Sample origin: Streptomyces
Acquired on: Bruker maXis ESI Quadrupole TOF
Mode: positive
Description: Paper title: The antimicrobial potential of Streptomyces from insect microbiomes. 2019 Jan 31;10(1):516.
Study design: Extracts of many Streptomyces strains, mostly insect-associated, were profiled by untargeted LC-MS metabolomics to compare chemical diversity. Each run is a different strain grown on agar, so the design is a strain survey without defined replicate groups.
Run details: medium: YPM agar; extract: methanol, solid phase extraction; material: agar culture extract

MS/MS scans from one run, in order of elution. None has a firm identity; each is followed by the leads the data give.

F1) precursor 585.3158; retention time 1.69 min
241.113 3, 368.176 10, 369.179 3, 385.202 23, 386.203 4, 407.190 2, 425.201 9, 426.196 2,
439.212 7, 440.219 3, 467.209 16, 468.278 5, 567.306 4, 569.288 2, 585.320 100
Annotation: Neutral losses: H2O to 567.306. Ranked ion formulas (unconfirmed): C32H45N2O8+ 0.30.

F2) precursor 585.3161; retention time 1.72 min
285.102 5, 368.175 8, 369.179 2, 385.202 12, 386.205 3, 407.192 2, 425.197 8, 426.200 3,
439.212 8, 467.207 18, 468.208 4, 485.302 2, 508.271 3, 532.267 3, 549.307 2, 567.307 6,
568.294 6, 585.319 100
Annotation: Neutral losses: NH3 to 568.294, H2O to 567.307. Ranked ion formulas (unconfirmed): C32H45N2O8+ 0.27.

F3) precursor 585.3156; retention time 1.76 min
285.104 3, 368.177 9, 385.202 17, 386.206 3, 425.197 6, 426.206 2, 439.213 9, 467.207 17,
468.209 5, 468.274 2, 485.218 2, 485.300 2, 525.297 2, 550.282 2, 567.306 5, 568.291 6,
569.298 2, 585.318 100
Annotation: Neutral losses: NH3 to 568.291, H2O to 567.306, H2O + NH3 to 550.282, C2H4O2 to 525.297. Ranked ion formulas (unconfirmed): C32H45N2O8+ 0.44; C27H45N4O10+ 0.08.

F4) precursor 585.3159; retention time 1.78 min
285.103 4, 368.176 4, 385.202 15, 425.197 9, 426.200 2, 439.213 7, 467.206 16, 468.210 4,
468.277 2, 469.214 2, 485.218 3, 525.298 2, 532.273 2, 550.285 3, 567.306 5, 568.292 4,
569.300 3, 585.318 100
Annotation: Neutral losses: NH3 to 568.292, H2O to 567.306, H2O + NH3 to 550.285, C2H4O2 to 525.298. Ranked ion formulas (unconfirmed): C32H45N2O8+ 0.44; C29H49N2O8S+ 0.10.

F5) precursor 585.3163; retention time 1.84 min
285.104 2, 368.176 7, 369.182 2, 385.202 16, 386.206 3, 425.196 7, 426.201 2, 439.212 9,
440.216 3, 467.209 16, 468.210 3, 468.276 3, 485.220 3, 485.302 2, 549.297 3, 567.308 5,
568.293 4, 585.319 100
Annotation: Neutral losses: NH3 to 568.293, H2O to 567.308, 2 H2O to 549.297. Ranked ion formulas (unconfirmed): C32H45N2O8+ 0.32; C38H41N4O2+ 0.16.

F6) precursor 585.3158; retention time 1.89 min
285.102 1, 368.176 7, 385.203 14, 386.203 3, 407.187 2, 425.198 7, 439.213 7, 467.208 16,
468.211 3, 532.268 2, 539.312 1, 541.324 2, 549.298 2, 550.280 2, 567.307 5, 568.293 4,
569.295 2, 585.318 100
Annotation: Neutral losses: NH3 to 568.293, H2O to 567.307, H2O + NH3 to 550.280. Ranked ion formulas (unconfirmed): C32H45N2O8+ 0.56; C29H49N2O8S+ 0.10. The first would be C32H44N2O8 as [M+H]+. Assuming C32H45N2O8+: peaks explained: 568.293 C32H42NO8+, 567.307 C32H43N2O7+, 550.280 C32H40NO7+, 549.298 C32H41N2O6+, 539.312 C31H43N2O6+, 532.268 C32H38NO6+, 467.208 C27H31O7+, 385.203 C23H29O5+, 285.102 C19H13N2O+.

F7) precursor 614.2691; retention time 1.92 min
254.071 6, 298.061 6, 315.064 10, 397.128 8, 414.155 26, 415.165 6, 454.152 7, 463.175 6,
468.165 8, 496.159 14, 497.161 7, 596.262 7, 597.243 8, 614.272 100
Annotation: Neutral losses: NH3 to 597.243, H2O to 596.262. Ranked ion formulas (unconfirmed): C37H38F2NO5+ 0.45; C31H40N3O10+ 0.22; C36H40NO8+ 0.22.

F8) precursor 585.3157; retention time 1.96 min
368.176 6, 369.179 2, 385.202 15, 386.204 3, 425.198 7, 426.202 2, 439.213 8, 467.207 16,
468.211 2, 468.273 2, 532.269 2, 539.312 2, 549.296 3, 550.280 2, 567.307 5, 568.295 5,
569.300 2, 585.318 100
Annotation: Neutral losses: NH3 to 568.295, H2O to 567.307, H2O + NH3 to 550.280, 2 H2O to 549.296. Ranked ion formulas (unconfirmed): C32H45N2O8+ 0.53. The first would be C32H44N2O8 as [M+H]+. Assuming C32H45N2O8+: main product ions: 568.295 C32H42NO8+, 567.307 C32H43N2O7+, 550.280 C32H40NO7+, 549.296 C32H41N2O6+, 539.312 C31H43N2O6+, 532.269 C32H38NO6+, 468.273 C28H38NO5+, 467.207 C27H31O7+.

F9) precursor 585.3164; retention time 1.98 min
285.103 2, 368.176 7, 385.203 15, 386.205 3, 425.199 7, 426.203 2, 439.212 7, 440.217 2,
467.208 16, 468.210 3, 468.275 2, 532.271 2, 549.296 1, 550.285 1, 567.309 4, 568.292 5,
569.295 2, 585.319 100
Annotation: Neutral losses: NH3 to 568.292, H2O to 567.309. Ranked ion formulas (unconfirmed): C32H45N2O8+ 0.32; C38H41N4O2+ 0.16.

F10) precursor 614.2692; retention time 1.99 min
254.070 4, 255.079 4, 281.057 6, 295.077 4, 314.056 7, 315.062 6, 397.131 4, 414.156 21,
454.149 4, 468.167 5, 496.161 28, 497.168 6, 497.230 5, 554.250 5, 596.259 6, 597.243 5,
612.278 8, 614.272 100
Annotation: Neutral losses: NH3 to 597.243, H2O to 596.259, C2H4O2 to 554.250. Ranked ion formulas (unconfirmed): C34H39F3NO6+ 0.58; C31H40N3O10+ 0.28. Assuming C34H39F3NO6+: main product ions: 597.243 C34H36F3O6+, 596.259 C34H37F3NO5+, 554.250 C32H35F3NO4+, 496.161 C27H24F2NO6+, 281.057 C18H8F3+, 255.079 C19H11O+, 254.070 C11H12NO6+.

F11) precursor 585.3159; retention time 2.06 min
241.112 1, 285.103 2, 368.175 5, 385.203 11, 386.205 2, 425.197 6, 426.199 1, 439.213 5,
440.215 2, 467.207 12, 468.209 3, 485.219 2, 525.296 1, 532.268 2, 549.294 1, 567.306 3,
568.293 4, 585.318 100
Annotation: Neutral losses: NH3 to 568.293, H2O to 567.306. Ranked ion formulas (unconfirmed): C32H45N2O8+ 0.54; C24H49N4O10S+ 0.13. The first would be C32H44N2O8 as [M+H]+. Assuming C32H45N2O8+: main product ions: 568.293 C32H42NO8+, 567.306 C32H43N2O7+, 549.294 C32H41N2O6+, 532.268 C32H38NO6+, 525.296 C30H41N2O6+, 485.219 C27H33O8+, 467.207 C27H31O7+, 285.103 C19H13N2O+.

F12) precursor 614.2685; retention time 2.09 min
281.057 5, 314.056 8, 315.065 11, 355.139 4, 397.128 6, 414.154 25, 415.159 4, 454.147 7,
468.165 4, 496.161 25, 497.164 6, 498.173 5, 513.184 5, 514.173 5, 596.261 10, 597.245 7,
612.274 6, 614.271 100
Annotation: Neutral losses: NH3 to 597.245, H2O to 596.261. Ranked ion formulas (unconfirmed): C31H40N3O10+ 0.44.

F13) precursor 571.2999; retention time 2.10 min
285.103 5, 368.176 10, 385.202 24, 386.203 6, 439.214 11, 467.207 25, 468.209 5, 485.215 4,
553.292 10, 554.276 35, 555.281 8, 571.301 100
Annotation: Neutral losses: NH3 to 554.276, H2O to 553.292. Ranked ion formulas (unconfirmed): C31H43N2O8+ 0.35; C26H48N2NaO8S+ 0.29; C29H44N2NaO8+ 0.13.

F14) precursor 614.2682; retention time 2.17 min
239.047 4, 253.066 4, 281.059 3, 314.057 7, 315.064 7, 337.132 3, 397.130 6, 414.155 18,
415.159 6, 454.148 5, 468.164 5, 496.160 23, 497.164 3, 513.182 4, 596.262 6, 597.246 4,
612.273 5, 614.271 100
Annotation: Neutral losses: NH3 to 597.246, H2O to 596.262.

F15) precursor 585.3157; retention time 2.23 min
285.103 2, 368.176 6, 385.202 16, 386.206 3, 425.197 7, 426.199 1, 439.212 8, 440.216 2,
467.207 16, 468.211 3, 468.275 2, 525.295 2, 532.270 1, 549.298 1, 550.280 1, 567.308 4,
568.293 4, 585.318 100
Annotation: Neutral losses: NH3 to 568.293, H2O to 567.308, C2H4O2 to 525.295. Ranked ion formulas (unconfirmed): C32H45N2O8+ 0.46; C38H41N4O2+ 0.10; C27H45N4O10+ 0.09.

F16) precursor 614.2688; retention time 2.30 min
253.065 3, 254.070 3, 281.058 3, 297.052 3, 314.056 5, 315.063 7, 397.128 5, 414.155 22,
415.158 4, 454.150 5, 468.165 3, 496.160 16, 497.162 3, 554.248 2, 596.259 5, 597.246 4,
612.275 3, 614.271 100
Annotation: Neutral losses: NH3 to 597.246, H2O to 596.259, C2H4O2 to 554.248. Ranked ion formulas (unconfirmed): C29H45NO11P+ 0.49; C31H40N3O10+ 0.34.

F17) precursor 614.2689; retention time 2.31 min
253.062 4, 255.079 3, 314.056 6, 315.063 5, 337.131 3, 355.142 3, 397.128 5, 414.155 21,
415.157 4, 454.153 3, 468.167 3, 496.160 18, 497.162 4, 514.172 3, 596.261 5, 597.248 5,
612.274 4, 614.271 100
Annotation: Neutral losses: NH3 to 597.248, H2O to 596.261. Ranked ion formulas (unconfirmed): C31H40N3O10+ 0.16.

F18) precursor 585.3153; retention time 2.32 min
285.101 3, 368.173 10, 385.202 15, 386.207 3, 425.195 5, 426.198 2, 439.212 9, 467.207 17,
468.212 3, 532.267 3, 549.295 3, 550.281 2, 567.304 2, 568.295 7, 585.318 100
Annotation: Neutral losses: NH3 to 568.295, H2O + NH3 to 550.281, 2 H2O to 549.295. Ranked ion formulas (unconfirmed): C32H45N2O8+ 0.26.

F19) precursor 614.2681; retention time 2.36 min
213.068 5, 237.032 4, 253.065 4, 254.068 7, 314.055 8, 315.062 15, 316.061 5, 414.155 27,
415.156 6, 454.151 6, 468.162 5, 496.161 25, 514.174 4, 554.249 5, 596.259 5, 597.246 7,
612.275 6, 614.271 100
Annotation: Neutral losses: NH3 to 597.246, H2O to 596.259, C2H4O2 to 554.249. Ranked ion formulas (unconfirmed): C29H45NO11P+ 0.57; C31H40N3O10+ 0.17. Assuming C29H45NO11P+: peaks explained: 597.246 C29H42O11P+, 596.259 C29H43NO10P+, 554.249 C27H41NO9P+, 468.162 C18H31NO11P+, 454.151 C17H29NO11P+, 414.155 C15H29NO10P+, 315.062 C13H16O7P+, 254.068 C11H12NO6+, 213.068 C10H14O3P+.

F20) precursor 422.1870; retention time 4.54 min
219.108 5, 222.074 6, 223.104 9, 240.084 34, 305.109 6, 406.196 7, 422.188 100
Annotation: Neutral losses: C8H13NO5 to 219.108. Ranked ion formulas (unconfirmed): C24H28N3O2S+ 0.27.

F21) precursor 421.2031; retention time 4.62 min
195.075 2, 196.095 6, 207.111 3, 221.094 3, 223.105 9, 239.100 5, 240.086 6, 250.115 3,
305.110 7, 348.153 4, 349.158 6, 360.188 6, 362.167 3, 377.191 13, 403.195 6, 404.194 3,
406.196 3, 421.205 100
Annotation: Neutral losses: H2O to 403.195. Ranked ion formulas (unconfirmed): C18H30N4NaO6+ 0.13.

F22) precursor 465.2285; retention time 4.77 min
183.111 15, 265.116 5, 283.127 5, 305.109 5, 348.152 4 = C15H23N3NaO5+, 405.212 11 = C18H30N4NaO5+ (loss of C2H4O2), 465.231 100 = precursor
Annotation: Likely formula C20H34N4O7 ([M+Na]+, ion C20H34N4NaO7+).
Chance of each structure for C20H34N4O7 [M+Na]+: CC(=O)N(O)CCCCCNC(=O)CCC(=O)N(O)CCCCCN1C(=O)CCC1=O (in silico) (0.14); other (0.86)

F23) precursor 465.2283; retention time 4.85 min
183.112 15, 201.123 4, 283.129 4, 405.211 9 = C18H30N4NaO5+ (loss of C2H4O2), 406.214 7, 447.221 5 = C20H32N4NaO6+ (loss of H2O), 465.231 100 = precursor
Annotation: Likely formula C20H34N4O7 ([M+Na]+, ion C20H34N4NaO7+).
Chance of each structure for C20H34N4O7 [M+Na]+: CC(=O)N(O)CCCCCNC(=O)CCC(=O)N(O)CCCCCN1C(=O)CCC1=O (in silico) (0.14); other (0.86)

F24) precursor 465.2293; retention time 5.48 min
183.112 11, 283.126 8, 362.162 3, 405.211 13 = C18H30N4NaO5+ (loss of C2H4O2), 447.222 3 = C20H32N4NaO6+ (loss of H2O), 465.230 100 = precursor
Annotation: Likely formula C20H34N4O7 ([M+Na]+, ion C20H34N4NaO7+).
Chance of each structure for C20H34N4O7 [M+Na]+: CC(=O)N(O)CCCCCNC(=O)CCC(=O)N(O)CCCCCN1C(=O)CCC1=O (in silico) (0.14); other (0.86)

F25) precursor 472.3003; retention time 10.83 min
397.269 11 = C24H38NaO3+ (loss of C2H5NO2), 398.274 6 = C25H36NO3+ (loss of CH7NaO2), 454.294 11 = C26H41NNaO4+ (loss of H2O), 455.296 4, 472.302 100 = precursor
Annotation: Tentatively glycodeoxycholic acid, CC(CCC(=O)NCC(=O)O)C1CCC2C3CCC4CC(O)CCC4(C)C3CC(O)C12C (C26H43NO5, [M+Na]+). Likely class: Steroids and steroid derivatives.
Chance of each structure for C26H43NO5 [M+Na]+: glycodeoxycholic acid, CC(CCC(=O)NCC(=O)O)C1CCC2C3CCC4CC(O)CCC4(C)C3CC(O)C12C (0.68); Glycoursodeoxycholic acid, CC(CCC(=O)NCC(=O)O)C1CCC2C3C(O)CC4CC(O)CCC4(C)C3CCC12C (0.04); Glycohyodeoxycholic acid, CC(CCC(=O)NCC(=O)O)C1CCC2C3CC(O)C4CC(O)CCC4(C)C3CCC12C (0.04); other (0.24)
